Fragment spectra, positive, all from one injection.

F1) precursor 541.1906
181.050 999 C9H9O4+
343.102 158 C15H19O9+
283.158 155
295.156 140 C16H23O5+
281.135 109
331.154 83 C19H23O5+
182.054 82
219.101 79 C13H15O3+
163.078 69
168.064 69
209.090 66
266.097 66
189.095 60
362.038 60
290.115 59
343.067 57 C14H15O10+
229.924 57
119.080 56
Best ion formula, uncertain: C25H33O13+. Estimated probability 0.75. tR 168 s.

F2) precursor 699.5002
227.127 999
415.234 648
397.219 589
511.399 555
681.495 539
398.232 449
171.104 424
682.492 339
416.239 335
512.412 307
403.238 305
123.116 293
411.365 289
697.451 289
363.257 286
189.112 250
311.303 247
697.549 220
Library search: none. Formula: undetermined. Small ions: 123.116 C9H15+. tR 518 s.

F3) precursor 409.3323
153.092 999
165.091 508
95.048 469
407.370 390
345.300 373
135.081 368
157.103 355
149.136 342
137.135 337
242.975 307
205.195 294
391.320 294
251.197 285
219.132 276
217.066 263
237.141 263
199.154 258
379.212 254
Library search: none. Formula: undetermined. Losses from the precursor: H2O to 391.320. tR 476 s.

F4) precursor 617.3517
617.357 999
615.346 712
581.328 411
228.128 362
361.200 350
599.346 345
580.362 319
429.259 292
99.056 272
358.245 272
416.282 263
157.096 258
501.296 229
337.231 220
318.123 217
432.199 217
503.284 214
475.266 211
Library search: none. Formula: undetermined. Losses from the precursor: 2 H2O to 581.328. Small ions: 99.056 C4H7N2O+. tR 312 s.

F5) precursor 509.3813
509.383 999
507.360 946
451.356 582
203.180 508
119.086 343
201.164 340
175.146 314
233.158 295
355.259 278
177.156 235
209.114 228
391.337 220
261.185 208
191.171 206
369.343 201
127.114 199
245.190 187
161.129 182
Best ion formula, uncertain: C30H53O6+. Some main peaks are unassigned, so the spectrum may be mixed. tR 481 s.

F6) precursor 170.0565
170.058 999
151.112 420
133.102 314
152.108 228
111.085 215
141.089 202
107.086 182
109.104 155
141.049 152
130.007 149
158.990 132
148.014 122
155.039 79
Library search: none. Formula: undetermined. tR 160 s.

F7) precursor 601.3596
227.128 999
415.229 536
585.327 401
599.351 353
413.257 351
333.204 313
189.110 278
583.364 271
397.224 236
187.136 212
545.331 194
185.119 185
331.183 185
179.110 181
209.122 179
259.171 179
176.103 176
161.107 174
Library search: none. Formula: undetermined. tR 340 s.

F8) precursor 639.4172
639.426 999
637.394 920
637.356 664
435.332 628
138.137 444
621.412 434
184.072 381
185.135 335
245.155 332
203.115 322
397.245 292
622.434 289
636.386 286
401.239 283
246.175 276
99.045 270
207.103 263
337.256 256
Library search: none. Formula: undetermined. Small ions: 99.045 C5H7O2+. tR 390 s.

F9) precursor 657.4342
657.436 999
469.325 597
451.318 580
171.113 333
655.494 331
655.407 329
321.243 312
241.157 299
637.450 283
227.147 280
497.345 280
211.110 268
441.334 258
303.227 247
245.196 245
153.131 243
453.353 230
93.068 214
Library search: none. Formula: undetermined. tR 432 s.

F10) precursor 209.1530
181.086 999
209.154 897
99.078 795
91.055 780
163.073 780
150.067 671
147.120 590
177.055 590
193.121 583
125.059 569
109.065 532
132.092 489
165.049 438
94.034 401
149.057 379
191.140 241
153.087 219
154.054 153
Best ion formula, uncertain: C13H21O2+. tR 226 s.

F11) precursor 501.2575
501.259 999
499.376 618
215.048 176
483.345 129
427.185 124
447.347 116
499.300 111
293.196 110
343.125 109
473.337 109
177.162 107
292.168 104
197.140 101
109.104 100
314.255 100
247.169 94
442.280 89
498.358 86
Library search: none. Formula: undetermined. tR 405 s.

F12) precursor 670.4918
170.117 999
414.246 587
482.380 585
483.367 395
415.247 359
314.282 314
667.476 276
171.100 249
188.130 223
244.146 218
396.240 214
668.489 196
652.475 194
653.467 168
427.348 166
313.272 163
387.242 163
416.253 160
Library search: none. Formula: undetermined. Losses from the precursor: NH3 to 653.467. tR 480 s.

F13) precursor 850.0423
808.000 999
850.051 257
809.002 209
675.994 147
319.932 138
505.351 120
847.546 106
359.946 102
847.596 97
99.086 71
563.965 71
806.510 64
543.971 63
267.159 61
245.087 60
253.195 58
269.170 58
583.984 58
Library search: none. Formula: undetermined. Losses from the precursor: C3H6 to 808.000. tR 486 s.

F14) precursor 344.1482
344.146 999 C19H22NO5+ (precursor)
163.076 749 C10H11O2+
183.065 502 C9H11O4+
185.082 487 C9H13O4+
193.050 305 C10H9O4+
211.069 253
181.052 238
211.084 225
154.063 192
317.107 183
194.973 180
293.131 168
249.093 161 C17H13O2+ loss of C2H9NO3
228.163 158
195.092 155
285.121 149
223.054 146
239.092 146 C12H15O5+
Best ion formula, uncertain: C19H22NO5+. Estimated probability 0.58. tR 125 s.

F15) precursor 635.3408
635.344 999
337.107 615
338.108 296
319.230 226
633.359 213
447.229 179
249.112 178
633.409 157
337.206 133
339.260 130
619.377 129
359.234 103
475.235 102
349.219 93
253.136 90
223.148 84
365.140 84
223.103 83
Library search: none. Formula: undetermined. tR 332 s.

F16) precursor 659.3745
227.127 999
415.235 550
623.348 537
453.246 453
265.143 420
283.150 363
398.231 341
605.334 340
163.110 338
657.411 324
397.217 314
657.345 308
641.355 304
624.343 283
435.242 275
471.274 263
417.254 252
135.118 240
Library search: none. Formula: undetermined. tR 307 s.

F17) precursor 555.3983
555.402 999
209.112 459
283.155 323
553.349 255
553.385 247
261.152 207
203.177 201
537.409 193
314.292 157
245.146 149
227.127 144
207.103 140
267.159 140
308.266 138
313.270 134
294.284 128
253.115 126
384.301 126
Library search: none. Formula: undetermined. tR 450 s.

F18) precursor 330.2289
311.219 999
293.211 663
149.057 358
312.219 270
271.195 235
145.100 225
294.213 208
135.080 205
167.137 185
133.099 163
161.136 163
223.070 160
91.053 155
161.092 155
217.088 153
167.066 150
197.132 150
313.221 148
Best ion formula, uncertain: C17H32NO5+. This spectrum alone may not be enough to confirm it. Some main peaks are unassigned, so the spectrum may be mixed. tR 273 s.

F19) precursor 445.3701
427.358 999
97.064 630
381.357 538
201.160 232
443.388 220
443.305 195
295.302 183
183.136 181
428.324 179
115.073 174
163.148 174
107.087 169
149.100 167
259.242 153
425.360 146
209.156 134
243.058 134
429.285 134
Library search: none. Ranked ion formulas (unconfirmed): C26H53O3S+ 0.32. Losses from the precursor: H2O to 427.358, CH2O2 + H2O to 381.357. Small ions: 163.148 C12H19+. tR 501 s.

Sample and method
Acquired on: maXis
Run type: blank
Title: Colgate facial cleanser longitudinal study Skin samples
